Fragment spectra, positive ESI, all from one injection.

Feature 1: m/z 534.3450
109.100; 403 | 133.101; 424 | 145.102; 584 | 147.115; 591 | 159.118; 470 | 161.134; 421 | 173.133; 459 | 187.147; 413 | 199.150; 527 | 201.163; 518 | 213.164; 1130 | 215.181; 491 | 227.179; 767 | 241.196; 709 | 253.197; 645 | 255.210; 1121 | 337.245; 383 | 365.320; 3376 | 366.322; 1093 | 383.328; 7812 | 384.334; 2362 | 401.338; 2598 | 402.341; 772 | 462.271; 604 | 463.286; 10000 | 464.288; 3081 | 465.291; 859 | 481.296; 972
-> Ion formula probably C27H52NO7S+. Retention 5.3 min.

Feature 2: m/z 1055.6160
383.328; 606 | 401.342; 1046 | 402.341; 563 | 441.333; 5234 | 442.336; 1431 | 454.391; 1284 | 455.387; 771 | 459.344; 10000 | 460.349; 2703 | 461.352; 422 | 463.287; 2815 | 464.291; 1865 | 465.288; 639 | 477.354; 390 | 481.298; 3750 | 482.301; 2108 | 483.299; 1006 | 517.315; 414 | 521.293; 732 | 534.346; 762 | 535.347; 578 | 536.343; 356 | 538.277; 885 | 539.300; 8652 | 540.303; 2416 | 541.302; 839 | 555.265; 402 | 975.661; 423 (C54H96NaO11S+ (loss of SO3))
-> Ion formula probably C54H96NaO14S2+. Confidence 0.65. Retention 5.3 min.

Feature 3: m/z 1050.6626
383.331; 1215 | 384.333; 432 | 401.340; 3284 (C27H45O2+) | 402.347; 816 | 419.348; 310 | 436.380; 343 | 437.367; 376 | 441.333; 1129 (C29H45O3+) | 454.387; 3430 (C27H52NO4+) | 455.392; 1052 | 459.344; 2891 (C29H47O4+) | 462.264; 721 | 463.286; 6426 | 464.289; 2362 | 465.286; 595 | 480.276; 472 | 481.298; 10000 | 482.299; 3230 | 483.302; 786 | 498.286; 515 | 499.309; 931 | 516.297; 503 | 517.318; 1875 | 518.323; 553 | 534.345; 3162 | 535.345; 888 | 538.277; 525 | 539.300; 2524
-> Ion C54H100NO14S2+, likely [2M+NH4]+ of C27H48O7S; structure open. Class: Steroids and steroid derivatives. Another ion of the same compound would help confirm this. Confidence 0.90. Retention 5.3 min.

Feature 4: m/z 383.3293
107.084; 2705 (C8H11+) | 109.096; 2013 | 121.102; 2096 (C9H13+) | 133.102; 3274 (C10H13+) | 135.114; 2087 | 145.099; 3850 | 147.118; 3896 (C11H15+) | 159.115; 2991 | 161.134; 2825 | 171.116; 2360 (C13H15+) | 173.136; 4077 | 185.130; 2524 | 187.150; 2576 | 199.147; 3481 (C15H19+) | 201.164; 5083 (C15H21+) | 213.162; 4954 (C16H21+) | 215.178; 2886 (C16H23+) | 227.175; 3665 | 239.178; 2881 (C18H23+) | 253.196; 3901 (C19H25+) | 254.202; 2225 | 255.209; 3721 (C19H27+) | 281.224; 3083 (C21H29+) | 282.231; 1777 | 283.243; 2202 (C21H31+) | 365.317; 10000 (C27H41+ (loss of H2O)) | 366.324; 4155 | 383.330; 1995 (precursor)
-> Ion C27H43O+, likely [M+H-2H2O]+ of C27H46O3; structure open. Class: Steroids and steroid derivatives. Confidence 0.90. Retention 5.3 min.

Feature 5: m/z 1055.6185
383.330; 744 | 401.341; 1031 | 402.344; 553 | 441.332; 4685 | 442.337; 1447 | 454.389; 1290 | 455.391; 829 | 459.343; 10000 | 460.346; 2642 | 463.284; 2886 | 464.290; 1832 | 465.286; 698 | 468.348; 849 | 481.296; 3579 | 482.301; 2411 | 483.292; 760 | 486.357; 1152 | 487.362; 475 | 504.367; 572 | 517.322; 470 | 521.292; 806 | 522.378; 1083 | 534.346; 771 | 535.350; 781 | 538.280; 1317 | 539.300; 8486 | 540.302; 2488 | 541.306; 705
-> Ion formula probably C54H96NaO14S2+. Confidence 0.65. Retention 5.4 min.

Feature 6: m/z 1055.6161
383.327; 657 (C25H44NaO+) | 401.340; 1029 | 402.343; 714 | 441.332; 4980 | 442.337; 1465 | 454.388; 797 | 455.395; 552 | 459.344; 10000 | 460.348; 2876 | 461.348; 469 | 462.266; 497 | 463.285; 3042 | 464.289; 1727 | 465.293; 883 (C28H42NaO4+) | 477.359; 552 | 481.295; 3081 | 482.299; 2135 | 483.301; 910 | 518.328; 733 | 520.267; 459 | 521.285; 876 | 534.341; 784 | 535.342; 630 | 538.278; 2239 | 539.299; 8086 | 540.304; 2642 | 541.304; 1013 | 975.667; 476 (C54H96NaO13+ (loss of OS2))
-> Ion formula probably C54H96NaO14S2+. Confidence 0.65. Retention 5.4 min.

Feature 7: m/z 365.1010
193.052; 576 | 295.097; 375 | 319.096; 10000 (C20H15O4+ (loss of CH2O2)) | 320.098; 1909 | 321.102; 375 | 347.089; 4197 (C21H15O5+ (loss of H2O)) | 348.095; 745 | 365.102; 2898 (precursor)
-> Ion C21H17O6+, likely [M+H]+ of C21H16O6; structure open. Confidence 0.86. Retention 5.4 min.
Structure candidates for C21H16O6 [M+H]+, most likely first: COc1cccc(-c2coc3cc4oc(=O)c(CC(=O)O)c(C)c4cc23)c1 6% | COc1ccc(-c2coc3cc4oc(=O)c(CC(=O)O)c(C)c4cc23)cc1 6% | not listed 88%

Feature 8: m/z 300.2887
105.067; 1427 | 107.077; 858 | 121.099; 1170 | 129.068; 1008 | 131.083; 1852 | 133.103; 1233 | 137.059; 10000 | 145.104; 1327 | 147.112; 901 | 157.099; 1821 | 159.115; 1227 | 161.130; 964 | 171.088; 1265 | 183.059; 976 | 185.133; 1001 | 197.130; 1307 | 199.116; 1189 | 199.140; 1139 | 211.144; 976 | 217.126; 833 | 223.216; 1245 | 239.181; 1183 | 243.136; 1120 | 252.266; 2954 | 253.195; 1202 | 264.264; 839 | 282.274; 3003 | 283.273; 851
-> Ion formula probably C18H38NO2+. Much of the strong signal is not assigned to this ion. Retention 5.4 min.

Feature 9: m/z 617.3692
109.102; 373 (C8H13+) | 121.098; 254 | 133.101; 297 (C10H13+) | 135.113; 262 | 141.018; 410 (C6H5O4+) | 149.132; 285 (C11H17+) | 161.133; 285 (C12H17+) | 173.131; 284 | 175.148; 383 (C13H19+) | 177.162; 324 | 189.165; 544 (C14H21+) | 203.142; 1364 (C14H19O+) | 203.180; 312 (C15H23+) | 204.143; 255 | 215.182; 460 | 217.159; 1046 (C15H21O+) | 229.159; 302 (C16H21O+) | 243.175; 280 (C17H23O+) | 255.175; 300 (C18H23O+) | 335.216; 509 (C18H32NaO4+) | 384.332; 353 | 423.325; 1570 | 424.327; 458 | 441.334; 1570 (C27H46NaO3+) | 442.338; 485 | 477.994; 328 | 540.010; 631 | 617.367; 10000 (precursor)
-> Ion C33H54NaO9+, likely [M+Na]+ of C33H54O9; structure open. A better scan would help confirm this. Confidence 0.81. Retention 5.5 min.

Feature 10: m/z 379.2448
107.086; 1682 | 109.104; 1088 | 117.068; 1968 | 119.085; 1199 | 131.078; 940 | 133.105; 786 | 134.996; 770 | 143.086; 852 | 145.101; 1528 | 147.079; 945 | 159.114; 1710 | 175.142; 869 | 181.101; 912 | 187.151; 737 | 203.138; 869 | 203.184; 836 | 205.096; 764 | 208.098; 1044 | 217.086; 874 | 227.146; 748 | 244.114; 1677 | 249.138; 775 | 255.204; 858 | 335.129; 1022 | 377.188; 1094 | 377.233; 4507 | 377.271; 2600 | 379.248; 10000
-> Ion formula probably C20H36NaO5+. Another ion of the same compound would help confirm this. Retention 5.5 min.

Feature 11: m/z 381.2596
107.085; 693 (C8H11+) | 109.100; 731 | 119.085; 1019 (C9H11+) | 133.101; 578 (C10H13+) | 143.085; 680 (C11H11+) | 145.100; 865 | 147.116; 1047 (C11H15+) | 149.131; 900 | 157.095; 674 | 159.118; 1879 | 161.131; 580 | 171.118; 865 (C13H15+) | 173.131; 917 | 189.163; 591 | 199.145; 684 | 201.160; 1942 | 211.147; 1036 | 213.160; 919 | 215.181; 1497 | 227.182; 938 | 229.192; 793 | 253.190; 1132 | 255.210; 1085 | 281.224; 878 | 363.303; 842 | 365.316; 2336 | 379.243; 3857 | 381.260; 10000 (precursor)
-> Ion C20H38NaO5+, likely [M+Na]+ of C20H38O5; structure open. Another ion of the same compound would help confirm this. Confidence 0.86. Retention 5.7 min.

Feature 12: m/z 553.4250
95.085; 2537 (C7H11+) | 105.071; 2312 (C8H9+) | 107.087; 2688 (C8H11+) | 109.100; 2318 (C8H13+) | 119.085; 2952 (C9H11+) | 131.085; 4163 (C10H11+) | 133.100; 4382 (C10H13+) | 135.114; 2878 | 145.103; 3484 | 147.113; 3213 | 157.099; 3738 | 159.115; 4775 (C12H15+) | 171.116; 3506 (C13H15+) | 173.131; 4170 (C13H17+) | 175.146; 2249 | 183.117; 3069 (C14H15+) | 185.131; 4336 (C14H17+) | 187.147; 2642 (C14H19+) | 197.131; 4827 (C15H17+) | 199.147; 3218 (C15H19+) | 213.160; 3306 | 227.179; 2214 (C17H23+) | 258.097; 2203 | 301.216; 2267 (C20H29O2+) | 327.229; 2578 (C22H31O2+) | 355.266; 2544 (C24H35O2+) | 473.350; 3882 | 553.422; 10000 (precursor)
-> Ion formula probably C36H57O4+. Confidence 0.69. Retention 5.8 min.

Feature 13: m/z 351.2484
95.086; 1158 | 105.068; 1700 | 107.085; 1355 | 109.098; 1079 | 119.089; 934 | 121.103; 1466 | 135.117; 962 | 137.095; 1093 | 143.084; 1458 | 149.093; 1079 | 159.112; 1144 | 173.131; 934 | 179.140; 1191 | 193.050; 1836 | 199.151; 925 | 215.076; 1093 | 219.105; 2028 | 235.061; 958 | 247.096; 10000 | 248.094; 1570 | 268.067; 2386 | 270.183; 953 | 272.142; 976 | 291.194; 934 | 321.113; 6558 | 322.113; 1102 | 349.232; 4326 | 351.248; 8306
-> Ion formula probably C19H36NaO4+. Another ion of the same compound would help confirm this. Retention 6.1 min.

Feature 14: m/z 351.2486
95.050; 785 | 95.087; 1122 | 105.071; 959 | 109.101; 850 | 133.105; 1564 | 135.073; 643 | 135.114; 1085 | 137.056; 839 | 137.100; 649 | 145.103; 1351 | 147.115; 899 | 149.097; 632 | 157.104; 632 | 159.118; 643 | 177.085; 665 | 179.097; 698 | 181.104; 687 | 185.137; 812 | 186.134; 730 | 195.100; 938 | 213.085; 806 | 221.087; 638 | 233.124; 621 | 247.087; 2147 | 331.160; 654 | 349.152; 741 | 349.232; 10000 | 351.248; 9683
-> Small ions: 109.101 C8H13+, 95.087 C7H11+, 95.050 C6H7O+. Retention 6.1 min.

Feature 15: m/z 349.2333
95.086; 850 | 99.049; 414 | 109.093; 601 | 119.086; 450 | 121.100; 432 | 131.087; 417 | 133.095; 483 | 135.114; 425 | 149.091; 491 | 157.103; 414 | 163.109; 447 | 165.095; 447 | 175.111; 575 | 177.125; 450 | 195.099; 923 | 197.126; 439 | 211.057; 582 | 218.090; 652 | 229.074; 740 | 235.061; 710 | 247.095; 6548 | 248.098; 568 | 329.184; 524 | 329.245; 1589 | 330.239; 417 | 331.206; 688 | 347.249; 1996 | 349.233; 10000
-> Small ions: 149.091 C5H13N2O3+, 119.086 C9H11+, 95.086 C7H11+. Retention 6.2 min.

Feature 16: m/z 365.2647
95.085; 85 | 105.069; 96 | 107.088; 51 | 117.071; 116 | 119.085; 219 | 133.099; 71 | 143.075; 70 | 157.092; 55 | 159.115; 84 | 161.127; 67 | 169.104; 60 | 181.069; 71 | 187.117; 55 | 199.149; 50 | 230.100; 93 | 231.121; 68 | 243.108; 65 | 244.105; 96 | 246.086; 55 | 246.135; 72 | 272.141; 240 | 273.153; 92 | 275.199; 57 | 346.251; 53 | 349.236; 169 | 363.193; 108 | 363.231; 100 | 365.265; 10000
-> Ion formula probably C22H37O4+. A better scan would help confirm this. Retention 6.3 min.

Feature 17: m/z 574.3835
95.086; 415 (C7H11+) | 109.103; 1081 | 111.119; 470 | 123.117; 496 (C9H15+) | 131.090; 460 | 135.117; 444 (C10H15+) | 146.982; 7295 | 147.976; 321 | 159.118; 533 (C12H15+) | 164.991; 545 | 173.100; 382 | 175.148; 392 | 184.074; 335 | 279.238; 385 | 313.303; 333 | 319.220; 673 | 344.199; 842 (C17H31NO4P+) | 369.334; 10000 (C23H45O3+) | 370.336; 2445 | 371.344; 675 | 381.308; 373 | 383.328; 439 (C27H43O+) | 391.319; 536 (C25H43O3+) | 399.331; 392 | 429.288; 460 | 515.313; 3398 (C27H48O7P+ (loss of C3H9N)) | 516.316; 2192 | 574.388; 1390 (precursor)
-> Ion formula probably C30H57NO7P+. Class: Glycerophospholipids. Confidence 0.53. Retention 6.5 min.

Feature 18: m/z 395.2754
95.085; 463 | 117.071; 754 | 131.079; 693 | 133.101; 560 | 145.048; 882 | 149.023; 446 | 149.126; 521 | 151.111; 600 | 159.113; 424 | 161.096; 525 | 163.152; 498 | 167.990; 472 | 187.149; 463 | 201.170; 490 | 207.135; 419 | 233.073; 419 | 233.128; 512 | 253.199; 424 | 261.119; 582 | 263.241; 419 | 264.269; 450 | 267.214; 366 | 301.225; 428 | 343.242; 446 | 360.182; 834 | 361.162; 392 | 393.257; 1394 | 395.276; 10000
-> Small ions: 133.101 C10H13+, 117.071 C9H9+. Retention 6.7 min.

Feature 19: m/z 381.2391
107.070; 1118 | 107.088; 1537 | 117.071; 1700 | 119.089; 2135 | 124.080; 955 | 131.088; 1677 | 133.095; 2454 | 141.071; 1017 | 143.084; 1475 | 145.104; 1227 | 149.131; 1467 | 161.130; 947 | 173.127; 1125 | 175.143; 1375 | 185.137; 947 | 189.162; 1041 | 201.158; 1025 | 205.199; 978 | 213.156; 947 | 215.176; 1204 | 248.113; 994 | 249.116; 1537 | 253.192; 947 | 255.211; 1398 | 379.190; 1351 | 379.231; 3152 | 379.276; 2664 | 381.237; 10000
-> Ion formula probably C23H34NaO3+. Another ion of the same compound would help confirm this. Retention 6.9 min.

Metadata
Source given for the study: animalia
MS platform: maXis
Preparation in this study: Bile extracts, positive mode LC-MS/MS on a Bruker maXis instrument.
Material: bile
Method: positive mode LC-MS/MS, maXis
Project: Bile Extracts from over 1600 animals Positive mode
